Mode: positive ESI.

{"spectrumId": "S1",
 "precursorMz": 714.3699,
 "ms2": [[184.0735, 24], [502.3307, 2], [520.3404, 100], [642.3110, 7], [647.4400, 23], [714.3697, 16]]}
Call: Candidate ion formulas, none certain: C35H56NO14+ (score 0.30, explains 72%). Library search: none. Elutes at 1.2 min.

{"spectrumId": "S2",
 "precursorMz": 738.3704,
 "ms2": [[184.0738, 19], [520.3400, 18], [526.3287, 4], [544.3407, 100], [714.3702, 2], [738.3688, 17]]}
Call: Candidate ion formulas, none certain: C37H56NO14+ (score 0.27, explains 91%). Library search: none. Elutes at 1.2 min.

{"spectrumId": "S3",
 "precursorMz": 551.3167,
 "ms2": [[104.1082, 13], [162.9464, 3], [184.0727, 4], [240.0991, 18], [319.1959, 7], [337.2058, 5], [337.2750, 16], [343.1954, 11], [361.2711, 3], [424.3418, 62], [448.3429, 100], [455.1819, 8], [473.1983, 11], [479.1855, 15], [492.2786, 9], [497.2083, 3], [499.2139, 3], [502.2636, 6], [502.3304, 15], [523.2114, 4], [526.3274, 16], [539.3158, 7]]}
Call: Ion formula probably C30H48O7P+. This ion alone may not settle the call. Elutes at 1.3 min.

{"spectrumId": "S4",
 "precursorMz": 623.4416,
 "ms2": [[104.1077, 15, "C5H14NO+"], [184.0728, 9, "C9H12O4+•"], [491.2588, 1], [534.3580, 2, "C27H53NO7P+ (C4H11NO lost)"], [547.3495, 2], [550.3314, 7], [568.3377, 37], [605.3239, 2], [605.4305, 20, "C31H62N2O7P+ (H2O lost)"], [621.4710, 1], [623.4398, 100, "C31H64N2O8P+ precursor"]]}
Call: Ion formula probably C31H64N2O8P+. Elutes at 1.3 min.

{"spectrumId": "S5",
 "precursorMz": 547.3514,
 "ms2": [[104.1076, 2], [166.0638, 3], [184.0741, 92, "C5H15NO4P+"], [185.0770, 7], [186.0780, 7], [526.3301, 14], [529.3375, 5], [544.3412, 14], [547.3489, 100, "C27H52N2O7P+ precursor"]]}
Call: A weak lead: LPC 19:4, C27H48NO7P, [M+NH4]+. Elutes at 1.3 min.

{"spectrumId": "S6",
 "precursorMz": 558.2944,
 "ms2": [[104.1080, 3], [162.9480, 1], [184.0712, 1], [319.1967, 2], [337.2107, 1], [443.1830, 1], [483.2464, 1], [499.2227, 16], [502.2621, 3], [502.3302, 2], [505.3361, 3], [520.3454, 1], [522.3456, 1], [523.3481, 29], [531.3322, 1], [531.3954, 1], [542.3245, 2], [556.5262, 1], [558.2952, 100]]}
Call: Mass differences fit C3H9N to 499.2227. Small ions: 104.1080 C5H14NO+. No confident formula. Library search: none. Elutes at 1.4 min.

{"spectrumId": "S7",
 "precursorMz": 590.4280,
 "ms2": [[89.0612, 1], [133.0865, 2], [165.0914, 1, "C10H13O2+"], [177.1129, 3], [184.0748, 4], [209.1188, 1], [221.1393, 1], [247.2061, 3, "C17H27O+"], [291.2336, 7, "C19H31O2+"], [335.2599, 2], [359.2084, 1], [447.2617, 4, "C22H39O9+"], [502.3316, 4], [520.3417, 32], [529.3738, 1], [531.2512, 1], [546.3511, 1], [573.4014, 30, "C31H57O9+ (NH3 lost)"], [578.3921, 2], [588.5648, 1], [590.4277, 100, "C31H60NO9+ precursor"]]}
Call: Ion formula C31H60NO9+; adduct and structure open. A better scan would help confirm this. Elutes at 1.4 min.

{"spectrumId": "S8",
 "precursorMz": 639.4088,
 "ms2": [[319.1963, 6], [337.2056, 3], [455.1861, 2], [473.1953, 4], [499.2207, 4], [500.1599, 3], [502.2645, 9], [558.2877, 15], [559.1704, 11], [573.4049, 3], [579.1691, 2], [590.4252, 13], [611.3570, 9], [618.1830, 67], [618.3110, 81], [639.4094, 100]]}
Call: Ion formula C33H60NaO10+; adduct and structure open. This ion alone may not settle the call. Some main peaks are unassigned, so the spectrum may be mixed. Elutes at 1.4 min.

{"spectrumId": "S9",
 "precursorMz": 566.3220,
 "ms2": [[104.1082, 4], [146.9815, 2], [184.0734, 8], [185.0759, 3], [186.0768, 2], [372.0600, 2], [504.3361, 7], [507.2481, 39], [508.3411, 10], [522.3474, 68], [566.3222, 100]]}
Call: Ion formula probably C28H50NNaO7P+. Elutes at 1.4 min.

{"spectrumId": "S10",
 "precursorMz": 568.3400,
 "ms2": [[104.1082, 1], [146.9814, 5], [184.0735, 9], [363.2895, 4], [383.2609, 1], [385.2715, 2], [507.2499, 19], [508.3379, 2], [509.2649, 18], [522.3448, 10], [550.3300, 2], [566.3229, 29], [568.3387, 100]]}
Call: Ion formula probably C28H52NNaO7P+. Elutes at 1.4 min.

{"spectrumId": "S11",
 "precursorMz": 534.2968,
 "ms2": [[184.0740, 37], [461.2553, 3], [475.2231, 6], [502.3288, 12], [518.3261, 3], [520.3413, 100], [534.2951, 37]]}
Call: Ion formula probably C24H50KNO7P+. Some main peaks are unassigned, so the spectrum may be mixed. Elutes at 1.5 min.

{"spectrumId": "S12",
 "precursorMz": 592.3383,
 "ms2": [[104.1075, 1, "C5H14NO+"], [146.9816, 4, "C2H5NaO4P+"], [184.0736, 3], [387.2902, 2], [409.2709, 4], [478.3344, 3], [496.3411, 36], [533.2652, 35, "C27H43NaO7P+ (C3H9N lost)"], [554.3917, 2], [575.4047, 1], [587.4301, 2], [590.4847, 1], [592.3387, 100, "C30H52NNaO7P+ precursor"]]}
Call: Likely formula C30H52NO7P ([M+Na]+, ion C30H52NNaO7P+). Class: Glycerophospholipids. Elutes at 1.5 min.

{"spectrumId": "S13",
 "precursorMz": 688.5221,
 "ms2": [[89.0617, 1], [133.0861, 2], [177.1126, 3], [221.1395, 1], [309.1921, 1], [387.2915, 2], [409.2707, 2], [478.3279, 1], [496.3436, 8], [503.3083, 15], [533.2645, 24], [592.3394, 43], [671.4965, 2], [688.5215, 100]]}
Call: Ion formula probably C34H74NO12+. A better scan would help confirm this. Elutes at 1.5 min.

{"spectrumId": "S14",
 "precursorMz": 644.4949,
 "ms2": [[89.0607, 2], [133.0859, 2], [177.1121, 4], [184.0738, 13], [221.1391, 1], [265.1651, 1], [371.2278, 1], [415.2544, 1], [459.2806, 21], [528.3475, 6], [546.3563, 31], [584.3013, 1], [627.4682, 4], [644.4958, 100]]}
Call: Mass differences fit NH3 to 627.4682. Small ions: 89.0607 C4H9O2+. No confident formula. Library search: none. Elutes at 1.6 min.

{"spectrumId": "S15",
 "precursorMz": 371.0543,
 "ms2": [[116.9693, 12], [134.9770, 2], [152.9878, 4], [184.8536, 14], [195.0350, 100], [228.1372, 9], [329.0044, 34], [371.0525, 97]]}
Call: Likely metal adduct ion. Elutes at 1.8 min.

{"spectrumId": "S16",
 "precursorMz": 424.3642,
 "ms2": [[89.0609, 13], [133.0858, 12], [151.0964, 3], [177.1130, 7], [195.0353, 8], [195.1246, 3], [239.1495, 100, "C10H23O6+"], [371.0545, 6], [407.2550, 2], [407.3386, 39, "C22H47O6+ (NH3 lost)"], [424.3648, 52, "C22H50NO6+ precursor"]]}
Call: Likely Laureth-5, CCCCCCCCCCCCOCCOCCOCCOCCOCCO or a close isomer (C22H46O6, [M+NH4]+). Class: Organooxygen compounds. Elutes at 1.8 min.
Possible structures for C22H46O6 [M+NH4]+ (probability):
Laureth-5, CCCCCCCCCCCCOCCOCCOCCOCCOCCO (0.78)
CCCCCCCCCCC(C)OCCOCCOCCOCCOCCO (0.04)
none of these (0.18)

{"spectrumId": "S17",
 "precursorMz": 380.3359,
 "ms2": [[89.0605, 11], [133.0855, 9], [151.0970, 6, "C6H15O4+"], [177.1121, 6], [195.1231, 100, "C8H19O5+"], [322.2764, 6], [363.3123, 52, "C20H43O5+ (NH3 lost)"], [380.3411, 18, "C20H46NO5+ precursor"]]}
Call: Likely 3,6,9,12-Tetraoxatetracosan-1-ol, CCCCCCCCCCCCOCCOCCOCCOCCO or a close isomer (C20H42O5, [M+NH4]+). Class: Organooxygen compounds. Elutes at 1.8 min.
Possible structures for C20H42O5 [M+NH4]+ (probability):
3,6,9,12-Tetraoxatetracosan-1-ol, CCCCCCCCCCCCOCCOCCOCCOCCO (0.79)
2-[2-[2-[2-(3-methylundecoxy)ethoxy]ethoxy]ethoxy]ethanol, CCCCCCCCC(C)CCOCCOCCOCCOCCO (0.04)
none of these (0.17)

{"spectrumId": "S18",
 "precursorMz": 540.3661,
 "ms2": [[104.1075, 3, "C5H14NO+"], [184.0736, 14, "C5H15NO4P+"], [258.1117, 1, "C8H21NO6P+"], [327.2016, 1], [425.2644, 1], [469.2912, 6], [510.3586, 4, "C25H53NO7P+ (CH2O lost)"], [522.3581, 5, "C26H53NO7P+ (H2O lost)"], [528.3664, 14], [538.6663, 1], [540.3687, 100, "C26H55NO8P+ precursor"]]}
Call: A weak lead: LPC 18:0;O, C26H54NO8P, [M+H]+. Elutes at 1.8 min.

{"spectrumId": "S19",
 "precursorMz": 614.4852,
 "ms2": [[89.0607, 3, "C4H9O2+"], [104.1072, 1], [133.0859, 4, "C6H13O3+"], [177.1118, 5, "C8H17O4+"], [221.1385, 2, "C10H21O5+"], [265.1646, 1], [309.1915, 1], [327.2019, 1], [371.2284, 2, "C16H35O9+"], [415.2546, 36, "C18H39O10+"], [451.2201, 1], [473.2643, 1], [513.2241, 2], [513.3646, 5, "C25H53O10+"], [532.3388, 3], [555.1690, 2], [597.4575, 5, "C31H65O10+ (NH3 lost)"], [612.5461, 1], [614.4846, 100, "C31H68NO10+ precursor"]]}
Call: Likely formula C31H64O10 ([M+NH4]+, ion C31H68NO10+). Elutes at 2.0 min.
Possible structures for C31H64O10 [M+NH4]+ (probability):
CCCCCCCCCCCCCOCCOCCOCCOCCOCCOCCOCCOCCOCCO (0.05)
CCCCCCCC(CCCCC)OCCOCCOCCOCCOCCOCCOCCOCCOCCO (0.05)
CCCCCCCCCCCC(C)OCCOCCOCCOCCOCCOCCOCCOCCOCCO (in silico) (0.03)
none of these (0.87)

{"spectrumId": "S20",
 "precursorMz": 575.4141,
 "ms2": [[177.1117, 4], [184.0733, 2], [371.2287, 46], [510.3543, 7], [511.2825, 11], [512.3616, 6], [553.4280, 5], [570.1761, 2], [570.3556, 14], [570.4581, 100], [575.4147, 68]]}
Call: Ion formula C29H60NaO9+; adduct and structure open. This ion alone may not settle the call. Some main peaks are unassigned, so the spectrum may be mixed. Elutes at 2.0 min.

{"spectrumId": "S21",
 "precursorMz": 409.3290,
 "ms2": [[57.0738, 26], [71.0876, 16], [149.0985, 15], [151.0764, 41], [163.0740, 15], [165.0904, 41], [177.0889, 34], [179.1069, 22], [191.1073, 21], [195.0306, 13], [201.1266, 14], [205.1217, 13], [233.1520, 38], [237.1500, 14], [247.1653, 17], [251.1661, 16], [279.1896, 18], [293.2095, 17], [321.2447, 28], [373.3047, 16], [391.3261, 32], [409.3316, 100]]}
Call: Small ions: 151.0764 C9H11O2+. No confident formula. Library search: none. Elutes at 2.0 min.

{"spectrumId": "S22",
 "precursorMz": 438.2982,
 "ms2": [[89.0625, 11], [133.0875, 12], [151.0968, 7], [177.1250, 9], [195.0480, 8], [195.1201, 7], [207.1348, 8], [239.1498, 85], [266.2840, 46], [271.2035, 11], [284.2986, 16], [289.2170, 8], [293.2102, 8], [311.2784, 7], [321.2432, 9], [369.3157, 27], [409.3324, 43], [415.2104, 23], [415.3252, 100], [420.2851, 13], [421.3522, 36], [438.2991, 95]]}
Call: Ion formula probably C21H45NO6P+. Elutes at 2.0 min.

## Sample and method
Species: Mus musculus
Time: 10.4 months of age
Treatment: control diet (maternal)
Method: QTOF positive mode
Material: plasma
Project: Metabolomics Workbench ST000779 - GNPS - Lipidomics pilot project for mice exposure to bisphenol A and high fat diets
